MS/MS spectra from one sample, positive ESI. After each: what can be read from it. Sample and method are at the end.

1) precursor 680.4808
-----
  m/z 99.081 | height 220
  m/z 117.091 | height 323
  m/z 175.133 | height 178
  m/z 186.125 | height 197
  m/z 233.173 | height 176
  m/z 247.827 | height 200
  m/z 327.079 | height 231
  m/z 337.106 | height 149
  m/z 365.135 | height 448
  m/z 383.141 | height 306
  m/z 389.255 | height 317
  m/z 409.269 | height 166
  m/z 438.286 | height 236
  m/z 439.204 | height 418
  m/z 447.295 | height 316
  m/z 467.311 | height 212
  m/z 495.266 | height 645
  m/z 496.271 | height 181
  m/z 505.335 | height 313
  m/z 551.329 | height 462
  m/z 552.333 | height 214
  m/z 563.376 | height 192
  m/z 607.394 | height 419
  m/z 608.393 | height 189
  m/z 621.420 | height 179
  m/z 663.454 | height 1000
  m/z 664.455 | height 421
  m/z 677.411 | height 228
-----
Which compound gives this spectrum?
Likely Tris(2,4-di-tert-butylphenyl)phosphate, CC(C)(C)c1ccc(OP(=O)(Oc2ccc(C(C)(C)C)cc2C(C)(C)C)Oc2ccc(C(C)(C)C)cc2C(C)(C)C)c(C(C)(C)C)c1 (C42H63O4P, [M+NH4]+). RT 10.3 min.

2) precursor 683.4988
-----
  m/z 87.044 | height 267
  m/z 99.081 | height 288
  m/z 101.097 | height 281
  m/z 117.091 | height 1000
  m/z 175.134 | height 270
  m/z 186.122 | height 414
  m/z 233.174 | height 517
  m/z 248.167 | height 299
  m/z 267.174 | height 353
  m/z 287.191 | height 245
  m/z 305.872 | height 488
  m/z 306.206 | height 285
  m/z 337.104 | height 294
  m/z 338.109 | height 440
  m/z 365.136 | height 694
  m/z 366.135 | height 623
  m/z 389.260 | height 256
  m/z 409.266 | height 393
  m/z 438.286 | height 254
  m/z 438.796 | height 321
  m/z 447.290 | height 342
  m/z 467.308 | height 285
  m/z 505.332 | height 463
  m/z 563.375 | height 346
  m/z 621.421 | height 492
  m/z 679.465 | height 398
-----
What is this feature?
Low-mass fragments fit 117.091 C6H13O2+, 99.081 C6H11O+, 87.044 C4H7O2+. No confident formula. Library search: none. RT 10.2 min.

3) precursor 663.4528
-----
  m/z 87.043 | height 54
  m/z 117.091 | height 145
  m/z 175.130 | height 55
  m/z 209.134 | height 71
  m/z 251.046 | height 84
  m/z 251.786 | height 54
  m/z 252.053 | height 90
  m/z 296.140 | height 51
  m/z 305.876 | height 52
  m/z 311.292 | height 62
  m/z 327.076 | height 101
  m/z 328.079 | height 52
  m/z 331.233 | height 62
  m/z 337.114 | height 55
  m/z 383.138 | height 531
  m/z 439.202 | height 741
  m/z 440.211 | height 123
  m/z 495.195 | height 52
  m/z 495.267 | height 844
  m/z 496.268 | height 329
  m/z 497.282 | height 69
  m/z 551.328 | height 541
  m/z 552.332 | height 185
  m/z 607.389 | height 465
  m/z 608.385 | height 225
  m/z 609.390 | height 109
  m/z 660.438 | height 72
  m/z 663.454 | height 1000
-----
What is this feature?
Likely Tris(2,4-di-tert-butylphenyl)phosphate, CC(C)(C)c1ccc(OP(=O)(Oc2ccc(C(C)(C)C)cc2C(C)(C)C)Oc2ccc(C(C)(C)C)cc2C(C)(C)C)c(C(C)(C)C)c1 (C42H63O4P, [M+H]+). RT 10.3 min.

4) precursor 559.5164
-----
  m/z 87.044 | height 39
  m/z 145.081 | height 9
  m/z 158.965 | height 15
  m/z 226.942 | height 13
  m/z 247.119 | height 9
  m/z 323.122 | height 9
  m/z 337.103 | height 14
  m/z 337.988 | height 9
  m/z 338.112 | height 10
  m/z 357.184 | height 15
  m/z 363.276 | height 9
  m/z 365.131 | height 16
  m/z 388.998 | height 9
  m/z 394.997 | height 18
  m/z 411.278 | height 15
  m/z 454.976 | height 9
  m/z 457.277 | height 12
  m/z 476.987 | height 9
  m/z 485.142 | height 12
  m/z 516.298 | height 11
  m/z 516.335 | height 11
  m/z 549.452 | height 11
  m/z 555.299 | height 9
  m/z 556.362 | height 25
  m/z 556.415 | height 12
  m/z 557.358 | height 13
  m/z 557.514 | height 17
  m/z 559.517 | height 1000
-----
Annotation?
Tentative composition C34H68N2NaO2+. This ion alone may not settle the call. RT 10.4 min.

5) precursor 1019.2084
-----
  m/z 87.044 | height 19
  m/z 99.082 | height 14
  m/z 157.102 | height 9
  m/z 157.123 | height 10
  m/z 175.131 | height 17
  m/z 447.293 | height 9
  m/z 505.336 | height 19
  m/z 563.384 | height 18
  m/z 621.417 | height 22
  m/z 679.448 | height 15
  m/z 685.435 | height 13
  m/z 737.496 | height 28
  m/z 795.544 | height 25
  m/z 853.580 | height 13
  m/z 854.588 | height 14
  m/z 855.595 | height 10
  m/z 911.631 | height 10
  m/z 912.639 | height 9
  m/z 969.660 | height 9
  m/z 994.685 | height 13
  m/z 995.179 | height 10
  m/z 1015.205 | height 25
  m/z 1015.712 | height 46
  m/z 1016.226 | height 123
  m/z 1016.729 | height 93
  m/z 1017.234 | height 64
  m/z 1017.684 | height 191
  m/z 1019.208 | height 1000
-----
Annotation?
Low-mass fragments fit 157.123 C9H17O2+, 87.044 C4H7O2+. No confident formula. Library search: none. RT 10.3 min.

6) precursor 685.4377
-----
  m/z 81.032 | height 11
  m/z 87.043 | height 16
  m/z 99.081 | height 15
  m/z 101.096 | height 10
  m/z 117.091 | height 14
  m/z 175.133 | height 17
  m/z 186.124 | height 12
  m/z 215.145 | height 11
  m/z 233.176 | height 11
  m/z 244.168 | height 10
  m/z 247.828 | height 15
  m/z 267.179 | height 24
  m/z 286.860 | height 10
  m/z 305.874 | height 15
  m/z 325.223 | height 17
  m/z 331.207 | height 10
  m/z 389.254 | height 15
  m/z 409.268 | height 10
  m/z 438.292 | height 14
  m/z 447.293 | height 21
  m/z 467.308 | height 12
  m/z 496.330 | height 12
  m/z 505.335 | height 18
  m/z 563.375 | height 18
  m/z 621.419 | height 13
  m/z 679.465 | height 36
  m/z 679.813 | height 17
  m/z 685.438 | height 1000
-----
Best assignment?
Tentative composition C42H63NaO4P+. This ion alone may not settle the call. RT 10.3 min.

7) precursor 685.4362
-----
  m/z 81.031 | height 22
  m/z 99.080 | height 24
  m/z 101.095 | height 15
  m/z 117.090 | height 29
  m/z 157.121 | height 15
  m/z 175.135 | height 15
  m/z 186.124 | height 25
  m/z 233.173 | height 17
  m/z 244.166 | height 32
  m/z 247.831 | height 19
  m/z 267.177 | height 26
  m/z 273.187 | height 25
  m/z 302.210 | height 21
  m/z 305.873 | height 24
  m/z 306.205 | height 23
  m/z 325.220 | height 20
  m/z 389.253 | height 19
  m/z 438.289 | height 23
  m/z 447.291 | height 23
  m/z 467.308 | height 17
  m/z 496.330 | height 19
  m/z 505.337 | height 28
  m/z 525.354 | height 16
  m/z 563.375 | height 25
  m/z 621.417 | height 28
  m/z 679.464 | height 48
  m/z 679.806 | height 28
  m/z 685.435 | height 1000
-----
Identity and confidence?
Tentative composition C42H63NaO4P+. This ion alone may not settle the call. RT 10.3 min.

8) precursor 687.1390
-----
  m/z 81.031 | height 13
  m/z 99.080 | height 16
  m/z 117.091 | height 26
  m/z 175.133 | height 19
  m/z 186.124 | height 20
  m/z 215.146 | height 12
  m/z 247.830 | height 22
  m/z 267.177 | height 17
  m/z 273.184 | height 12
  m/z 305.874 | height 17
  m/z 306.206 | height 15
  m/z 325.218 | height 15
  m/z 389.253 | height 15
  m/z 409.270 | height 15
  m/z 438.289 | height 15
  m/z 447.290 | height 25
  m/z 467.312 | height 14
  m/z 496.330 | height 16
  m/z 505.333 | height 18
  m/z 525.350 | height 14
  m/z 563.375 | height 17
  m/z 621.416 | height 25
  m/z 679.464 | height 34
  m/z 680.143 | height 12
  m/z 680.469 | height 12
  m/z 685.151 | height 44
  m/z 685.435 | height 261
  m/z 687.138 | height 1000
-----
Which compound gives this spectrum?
Low-mass fragments fit 117.091 C6H13O2+, 99.080 C6H11O+. No confident formula. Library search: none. RT 10.3 min.

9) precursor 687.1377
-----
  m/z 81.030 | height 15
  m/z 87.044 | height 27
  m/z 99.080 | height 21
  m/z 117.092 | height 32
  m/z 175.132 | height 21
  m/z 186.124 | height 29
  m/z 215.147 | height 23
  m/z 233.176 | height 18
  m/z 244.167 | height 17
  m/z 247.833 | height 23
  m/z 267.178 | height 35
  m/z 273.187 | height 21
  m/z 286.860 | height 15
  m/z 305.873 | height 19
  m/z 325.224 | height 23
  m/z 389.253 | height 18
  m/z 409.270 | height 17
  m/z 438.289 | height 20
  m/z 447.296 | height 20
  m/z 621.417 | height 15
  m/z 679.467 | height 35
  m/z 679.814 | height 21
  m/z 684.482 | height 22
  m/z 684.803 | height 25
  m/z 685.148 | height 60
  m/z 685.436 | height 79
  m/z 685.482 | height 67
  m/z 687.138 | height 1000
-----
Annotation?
Low-mass fragments fit 117.092 C6H13O2+, 87.044 C4H7O2+. No confident formula. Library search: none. RT 10.2 min.

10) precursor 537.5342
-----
  m/z 281.295 | height 167 | label C18H37N2+
  m/z 282.279 | height 1000 | label C18H36NO+
  m/z 283.282 | height 267
  m/z 284.289 | height 22
  m/z 299.305 | height 177
  m/z 300.309 | height 30
  m/z 537.534 | height 409 | label C34H69N2O2+ precursor
-----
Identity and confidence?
[M+H]+ of C34H68N2O2; a weak lead is N-[2-(hexadecanoylamino)ethyl]hexadecanamide, CCCCCCCCCCCCCCCC(=O)NCCNC(=O)CCCCCCCCCCCCCCC or something close to it. Likely class: Fatty Acyls. RT 10.4 min.
Chance of each structure for C34H68N2O2 [M+H]+: 0.68 N-[2-(hexadecanoylamino)ethyl]hexadecanamide, CCCCCCCCCCCCCCCC(=O)NCCNC(=O)CCCCCCCCCCCCCCC; 0.32 not listed

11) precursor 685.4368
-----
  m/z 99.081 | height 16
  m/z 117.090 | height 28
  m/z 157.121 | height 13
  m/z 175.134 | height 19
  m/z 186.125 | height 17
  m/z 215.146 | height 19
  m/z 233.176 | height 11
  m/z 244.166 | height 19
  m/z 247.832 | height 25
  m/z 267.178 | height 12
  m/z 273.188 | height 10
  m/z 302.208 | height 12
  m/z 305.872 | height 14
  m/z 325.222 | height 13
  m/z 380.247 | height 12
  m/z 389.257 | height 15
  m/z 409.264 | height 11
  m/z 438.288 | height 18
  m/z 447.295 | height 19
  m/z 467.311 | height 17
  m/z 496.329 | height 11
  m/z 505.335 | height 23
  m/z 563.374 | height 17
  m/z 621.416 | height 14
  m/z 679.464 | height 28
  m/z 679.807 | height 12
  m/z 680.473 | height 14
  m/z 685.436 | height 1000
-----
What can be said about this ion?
Tentative composition C42H63NaO4P+. This ion alone may not settle the call. RT 10.3 min.

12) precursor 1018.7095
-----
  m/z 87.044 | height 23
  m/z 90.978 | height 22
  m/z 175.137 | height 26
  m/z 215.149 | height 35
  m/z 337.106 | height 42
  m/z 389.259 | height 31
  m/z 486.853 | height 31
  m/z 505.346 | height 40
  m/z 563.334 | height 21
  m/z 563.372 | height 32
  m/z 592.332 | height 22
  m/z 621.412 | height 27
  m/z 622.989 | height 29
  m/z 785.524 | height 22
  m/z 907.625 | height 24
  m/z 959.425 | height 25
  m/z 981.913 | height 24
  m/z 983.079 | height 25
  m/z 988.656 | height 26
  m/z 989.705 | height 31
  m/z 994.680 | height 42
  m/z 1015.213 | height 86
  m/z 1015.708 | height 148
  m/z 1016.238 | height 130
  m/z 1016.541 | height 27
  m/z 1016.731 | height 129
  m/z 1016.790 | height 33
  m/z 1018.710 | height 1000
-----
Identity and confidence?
Low-mass fragments fit 87.044 C4H7O2+. No confident formula. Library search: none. RT 10.1 min.

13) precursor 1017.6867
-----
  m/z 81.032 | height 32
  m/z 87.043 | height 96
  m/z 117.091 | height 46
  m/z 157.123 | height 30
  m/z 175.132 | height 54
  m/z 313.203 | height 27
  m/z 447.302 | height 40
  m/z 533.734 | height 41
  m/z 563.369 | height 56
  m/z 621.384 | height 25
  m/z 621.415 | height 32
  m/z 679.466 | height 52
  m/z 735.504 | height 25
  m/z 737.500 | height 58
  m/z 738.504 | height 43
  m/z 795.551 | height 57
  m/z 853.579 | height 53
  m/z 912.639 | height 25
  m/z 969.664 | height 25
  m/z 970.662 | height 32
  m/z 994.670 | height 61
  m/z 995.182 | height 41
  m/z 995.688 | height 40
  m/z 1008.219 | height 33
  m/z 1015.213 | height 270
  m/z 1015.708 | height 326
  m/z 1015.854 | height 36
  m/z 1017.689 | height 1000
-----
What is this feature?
Low-mass fragments fit 157.123 C9H17O2+, 117.091 C6H13O2+. No confident formula. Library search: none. RT 10.2 min.

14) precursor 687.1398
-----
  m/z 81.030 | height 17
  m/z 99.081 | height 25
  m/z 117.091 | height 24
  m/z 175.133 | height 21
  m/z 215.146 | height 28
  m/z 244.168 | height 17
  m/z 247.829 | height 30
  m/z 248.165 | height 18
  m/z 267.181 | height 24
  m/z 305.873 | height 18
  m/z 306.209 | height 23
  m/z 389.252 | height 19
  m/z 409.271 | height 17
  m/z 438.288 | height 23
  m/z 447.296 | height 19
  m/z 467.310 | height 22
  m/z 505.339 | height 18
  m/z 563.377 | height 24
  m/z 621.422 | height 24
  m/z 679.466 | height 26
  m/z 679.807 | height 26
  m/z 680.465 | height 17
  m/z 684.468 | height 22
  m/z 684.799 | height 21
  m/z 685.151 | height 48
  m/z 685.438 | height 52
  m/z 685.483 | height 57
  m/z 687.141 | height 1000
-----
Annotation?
Low-mass fragments fit 117.091 C6H13O2+, 99.081 C6H11O+. No confident formula. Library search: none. RT 10.2 min.

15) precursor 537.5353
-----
  m/z 254.248 | height 20
  m/z 281.295 | height 193 | label C18H37N2+
  m/z 282.279 | height 1000 | label C18H36NO+
  m/z 283.282 | height 267
  m/z 299.304 | height 213
  m/z 300.308 | height 61
  m/z 310.312 | height 22
  m/z 537.535 | height 873 | label C34H69N2O2+ precursor
-----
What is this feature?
[M+H]+ of C34H68N2O2; a weak lead is N-[2-(hexadecanoylamino)ethyl]hexadecanamide, CCCCCCCCCCCCCCCC(=O)NCCNC(=O)CCCCCCCCCCCCCCC or something close to it. Likely class: Fatty Acyls. RT 10.4 min.
Chance of each structure for C34H68N2O2 [M+H]+: 0.68 N-[2-(hexadecanoylamino)ethyl]hexadecanamide, CCCCCCCCCCCCCCCC(=O)NCCNC(=O)CCCCCCCCCCCCCCC; 0.32 not listed

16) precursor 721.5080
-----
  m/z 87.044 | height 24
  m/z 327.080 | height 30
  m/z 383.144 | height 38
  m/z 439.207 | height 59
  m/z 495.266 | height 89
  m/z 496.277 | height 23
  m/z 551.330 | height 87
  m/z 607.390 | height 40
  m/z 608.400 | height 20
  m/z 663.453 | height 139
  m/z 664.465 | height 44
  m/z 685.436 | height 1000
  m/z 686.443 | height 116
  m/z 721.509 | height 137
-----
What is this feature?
Tentative composition C44H70N2O4P+. This ion alone may not settle the call. Some main peaks are unassigned, so the spectrum may be mixed. RT 10.3 min.

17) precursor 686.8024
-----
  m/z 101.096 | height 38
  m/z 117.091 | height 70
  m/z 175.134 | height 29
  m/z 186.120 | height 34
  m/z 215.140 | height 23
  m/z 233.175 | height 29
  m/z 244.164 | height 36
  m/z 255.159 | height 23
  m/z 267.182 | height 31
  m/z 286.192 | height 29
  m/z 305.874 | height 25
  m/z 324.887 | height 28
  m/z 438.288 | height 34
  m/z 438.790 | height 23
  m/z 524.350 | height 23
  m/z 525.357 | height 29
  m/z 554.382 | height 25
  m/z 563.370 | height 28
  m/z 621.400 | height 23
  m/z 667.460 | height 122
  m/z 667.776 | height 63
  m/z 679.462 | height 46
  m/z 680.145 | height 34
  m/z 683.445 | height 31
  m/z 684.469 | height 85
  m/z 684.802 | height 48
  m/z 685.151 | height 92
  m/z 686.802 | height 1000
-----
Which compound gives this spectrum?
Low-mass fragments fit 117.091 C6H13O2+, 101.096 C6H13O+. No confident formula. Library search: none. RT 10.1 min.

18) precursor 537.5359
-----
  m/z 281.296 | height 237 | label C18H37N2+
  m/z 282.280 | height 1000 | label C18H36NO+
  m/z 283.283 | height 214
  m/z 284.283 | height 20
  m/z 299.306 | height 284 | label C18H39N2O+
  m/z 300.310 | height 50
  m/z 537.535 | height 936 | label C34H69N2O2+ precursor
-----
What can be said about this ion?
[M+H]+ of C34H68N2O2; a weak lead is N-[2-(hexadecanoylamino)ethyl]hexadecanamide, CCCCCCCCCCCCCCCC(=O)NCCNC(=O)CCCCCCCCCCCCCCC or something close to it. Likely class: Fatty Acyls. RT 10.5 min.
Chance of each structure for C34H68N2O2 [M+H]+: 0.68 N-[2-(hexadecanoylamino)ethyl]hexadecanamide, CCCCCCCCCCCCCCCC(=O)NCCNC(=O)CCCCCCCCCCCCCCC; 0.32 not listed

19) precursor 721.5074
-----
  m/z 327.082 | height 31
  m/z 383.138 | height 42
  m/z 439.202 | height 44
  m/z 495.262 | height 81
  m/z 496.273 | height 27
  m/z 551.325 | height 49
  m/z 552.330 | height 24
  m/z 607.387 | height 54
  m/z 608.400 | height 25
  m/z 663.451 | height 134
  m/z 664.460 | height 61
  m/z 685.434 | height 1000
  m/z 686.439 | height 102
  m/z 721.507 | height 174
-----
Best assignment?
Tentative composition C44H70N2O4P+. This ion alone may not settle the call. Some main peaks are unassigned, so the spectrum may be mixed. RT 10.3 min.

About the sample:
Organism or sample type: Homo sapiens
Instrument: maXis
Study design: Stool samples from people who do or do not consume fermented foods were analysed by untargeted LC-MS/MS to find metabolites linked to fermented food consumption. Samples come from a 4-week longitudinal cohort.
Sample metadata: material: feces
Title: Danone fermentation study
Tags: fecal, fermentation, fermented foods
